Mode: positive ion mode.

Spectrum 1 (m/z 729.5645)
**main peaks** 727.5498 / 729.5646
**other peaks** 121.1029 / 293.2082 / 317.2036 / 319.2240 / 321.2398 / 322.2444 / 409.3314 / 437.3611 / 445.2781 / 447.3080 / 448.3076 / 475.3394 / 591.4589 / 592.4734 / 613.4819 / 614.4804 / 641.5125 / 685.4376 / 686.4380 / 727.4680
Tentative composition C43H78NaO7+. This scan alone may not settle the call. (p = 0.85). tR 723 s.
Peaks:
729.5646 precursor
613.4819 C37H66NaO5+
409.3314 C25H45O4+

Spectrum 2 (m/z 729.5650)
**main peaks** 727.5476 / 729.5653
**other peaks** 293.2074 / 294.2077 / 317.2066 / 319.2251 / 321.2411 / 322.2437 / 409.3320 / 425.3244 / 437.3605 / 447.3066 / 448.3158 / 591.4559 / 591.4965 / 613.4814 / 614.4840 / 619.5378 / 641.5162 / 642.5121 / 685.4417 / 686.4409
Tentative composition C43H78NaO7+. (p = 0.87). tR 724 s.
Peaks:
729.5653 precursor
641.5162 C41H69O5+ (loss of C2H9NaO2)
619.5378 C41H72NaO2+
613.4814 C37H66NaO5+
409.3320 C25H45O4+
317.2066 C18H30NaO3+
293.2074 C16H30NaO3+

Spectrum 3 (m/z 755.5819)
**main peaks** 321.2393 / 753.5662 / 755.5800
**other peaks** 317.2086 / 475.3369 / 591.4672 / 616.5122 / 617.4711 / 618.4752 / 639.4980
Tentative composition C45H80NaO7+. This scan alone may not settle the call. (p = 0.71). tR 726 s.
Peaks:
755.5800 precursor
639.4980 C39H68NaO5+

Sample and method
Source given for the study: food metagenome
MS platform: maXis
Study design: Food and beverage samples (tea, coffee, tomato, meat, milk and yogurt) were profiled by untargeted LC-MS/MS as part of a FoodOmics class project. The design is mainly a survey of food types, with some time-course tomato samples.
Extract: ethanol
Method: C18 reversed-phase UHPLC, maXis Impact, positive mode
Material: cow milk
Dataset: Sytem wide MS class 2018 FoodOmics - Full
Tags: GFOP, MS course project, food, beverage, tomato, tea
